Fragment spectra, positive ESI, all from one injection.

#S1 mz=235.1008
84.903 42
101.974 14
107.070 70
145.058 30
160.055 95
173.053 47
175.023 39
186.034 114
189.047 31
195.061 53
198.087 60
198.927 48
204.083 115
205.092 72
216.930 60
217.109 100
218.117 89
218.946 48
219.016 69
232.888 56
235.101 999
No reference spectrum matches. Formula: undetermined. Mass differences fit CH2O to 205.092. Fragments with one fitting formula: 107.070 C4H11O3+. RT 2.3 min.

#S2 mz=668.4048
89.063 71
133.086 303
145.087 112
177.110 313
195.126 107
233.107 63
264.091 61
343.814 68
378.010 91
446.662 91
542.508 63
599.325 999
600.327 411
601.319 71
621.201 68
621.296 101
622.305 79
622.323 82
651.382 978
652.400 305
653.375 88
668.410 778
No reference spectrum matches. Candidate ion formulas, none certain: C35H58NO11+ (score 0.17, explains 63%). Mass differences fit NH3 to 651.382. RT 2.8 min.

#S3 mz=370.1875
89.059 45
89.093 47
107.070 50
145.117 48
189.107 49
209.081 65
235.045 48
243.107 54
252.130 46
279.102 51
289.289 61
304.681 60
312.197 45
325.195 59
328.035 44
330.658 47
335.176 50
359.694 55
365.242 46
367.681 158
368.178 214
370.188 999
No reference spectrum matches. Formula: undetermined. Fragments with one fitting formula: 107.070 C4H11O3+, 89.059 C4H9O2+. Possible markers: 89.059 (polyethylene glycol unit). RT 2.9 min.

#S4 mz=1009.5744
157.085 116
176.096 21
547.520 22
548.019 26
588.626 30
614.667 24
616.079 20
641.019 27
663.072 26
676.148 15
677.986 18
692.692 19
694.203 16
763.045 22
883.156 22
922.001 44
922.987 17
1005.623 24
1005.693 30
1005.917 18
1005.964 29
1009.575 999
Tentative composition C42H89O26+. This ion alone may not settle the call. RT 3.5 min.

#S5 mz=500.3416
103.076 42 C5H11O2+
133.086 75 C6H13O3+
171.138 999 C10H19O2+
171.165 39
172.140 148
261.133 36
275.854 30
289.202 45
289.216 46
333.227 69
377.247 46
483.317 691 C23H47O10+ loss of NH3
484.319 174
485.317 46
498.501 32
500.340 282 C23H50NO10+ (precursor)
Tentative composition C23H50NO10+. RT 4.6 min.

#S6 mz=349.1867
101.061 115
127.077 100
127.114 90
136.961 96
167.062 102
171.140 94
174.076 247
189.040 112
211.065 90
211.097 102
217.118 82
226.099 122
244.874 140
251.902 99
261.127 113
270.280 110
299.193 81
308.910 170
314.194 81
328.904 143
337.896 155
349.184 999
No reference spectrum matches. Formula: undetermined. Fragments with one fitting formula: 127.114 C8H15O+. RT 4.9 min.

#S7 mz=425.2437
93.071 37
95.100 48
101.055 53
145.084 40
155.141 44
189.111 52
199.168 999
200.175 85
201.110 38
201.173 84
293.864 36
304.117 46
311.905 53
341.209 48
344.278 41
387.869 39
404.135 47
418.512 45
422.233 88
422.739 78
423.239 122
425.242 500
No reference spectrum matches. Candidate ion formulas, none certain: C25H33N2O4+ (score 0.09, explains 48%). RT 5.2 min.

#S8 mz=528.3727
117.090 57 C6H13O2+
133.086 46 C6H13O3+
145.091 31
199.170 999 C12H23O2+
200.175 141
269.150 35
317.229 68
361.260 94
405.282 88
406.287 42
507.497 59
509.479 34
511.346 592 C25H51O10+ loss of NH3
512.348 214
528.368 184
Tentative composition C25H54NO10+. RT 5.3 min.

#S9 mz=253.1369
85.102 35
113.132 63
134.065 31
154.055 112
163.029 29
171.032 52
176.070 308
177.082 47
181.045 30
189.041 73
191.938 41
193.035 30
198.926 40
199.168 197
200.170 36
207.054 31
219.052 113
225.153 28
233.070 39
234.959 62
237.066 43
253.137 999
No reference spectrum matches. Formula: undetermined. Fragments with one fitting formula: 113.132 C8H17+, 85.102 C6H13+. RT 5.3 min.

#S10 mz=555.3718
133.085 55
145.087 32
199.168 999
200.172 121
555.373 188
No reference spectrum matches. Candidate ion formulas, none certain: C31H55O6S+ (score 0.13, explains 82%); C34H51O6+ (score 0.10, explains 82%). RT 5.3 min.

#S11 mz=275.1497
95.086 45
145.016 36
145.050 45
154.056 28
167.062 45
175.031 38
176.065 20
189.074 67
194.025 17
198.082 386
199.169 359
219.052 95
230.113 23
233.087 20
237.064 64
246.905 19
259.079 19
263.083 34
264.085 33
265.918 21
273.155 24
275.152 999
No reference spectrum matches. Formula: undetermined. Mass differences fit C6H12O6 to 95.086. Fragments with one fitting formula: 95.086 C7H11+. RT 5.3 min.

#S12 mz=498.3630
177.110 41 C8H17O4+
199.169 999 C12H23O2+
200.171 122
481.339 196 C24H49O9+ loss of NH3
482.338 63 C23H48NO9+ loss of CH4
483.333 31
498.364 319 C24H52NO9+ (precursor)
Tentatively CCCCCCCCCC(=O)OCCOCCOCCOCCOCCOCCOCCO (C24H48O9, [M+NH4]+). Class: Fatty Acyls. RT 5.6 min.
Possible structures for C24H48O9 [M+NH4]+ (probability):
- 0.70 CCCCCCCCCC(=O)OCCOCCOCCOCCOCCOCCOCCO
- 0.30 something else

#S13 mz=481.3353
118.094 109
133.085 112 C6H13O3+
177.111 102 C8H17O4+
179.104 120
199.169 999 C12H23O2+
201.058 91
269.187 67
337.097 75
339.152 68
377.987 96
387.023 68
387.884 120
405.070 81
406.152 115
417.255 127
434.853 103
452.059 69
455.803 68
460.005 66
464.853 78
464.907 111
479.312 125
Tentative composition C24H49O9+. This ion alone may not settle the call. RT 5.7 min.

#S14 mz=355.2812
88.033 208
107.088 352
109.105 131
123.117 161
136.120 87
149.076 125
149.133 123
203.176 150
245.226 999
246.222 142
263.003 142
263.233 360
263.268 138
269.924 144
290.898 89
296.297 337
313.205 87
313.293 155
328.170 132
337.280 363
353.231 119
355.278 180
A weak lead: MG 18:2, C21H38O4, [M+H]+. Much of the strong signal is not assigned to this ion. RT 5.7 min.

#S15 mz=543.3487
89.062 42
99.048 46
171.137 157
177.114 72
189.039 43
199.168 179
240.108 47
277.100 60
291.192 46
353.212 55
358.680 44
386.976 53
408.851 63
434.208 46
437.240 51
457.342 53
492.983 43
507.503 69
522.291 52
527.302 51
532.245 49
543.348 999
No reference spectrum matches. Formula: undetermined. Fragments with one fitting formula: 89.062 C4H9O2+. Possible markers: 89.062 (polyethylene glycol unit). RT 7.0 min.

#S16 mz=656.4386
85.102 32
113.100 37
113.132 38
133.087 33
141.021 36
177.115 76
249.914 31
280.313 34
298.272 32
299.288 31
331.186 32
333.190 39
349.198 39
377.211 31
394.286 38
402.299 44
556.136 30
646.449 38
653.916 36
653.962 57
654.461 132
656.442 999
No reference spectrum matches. Formula: undetermined. Fragments with one fitting formula: 113.132 C8H17+, 85.102 C6H13+. RT 8.7 min.

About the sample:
Sample origin: Homo sapiens
Instrument: maXis
Preparation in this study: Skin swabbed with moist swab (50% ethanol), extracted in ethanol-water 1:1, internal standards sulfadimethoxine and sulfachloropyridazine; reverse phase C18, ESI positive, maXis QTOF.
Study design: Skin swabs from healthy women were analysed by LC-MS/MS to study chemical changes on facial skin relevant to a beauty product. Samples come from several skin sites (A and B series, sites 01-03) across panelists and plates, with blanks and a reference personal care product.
Material: facial skin swab
Method: C18 reverse phase, ESI positive, maXis
Clinical group: healthy
Extract: ethanol-water 1:1
Title: Shiseido skin samples
Repository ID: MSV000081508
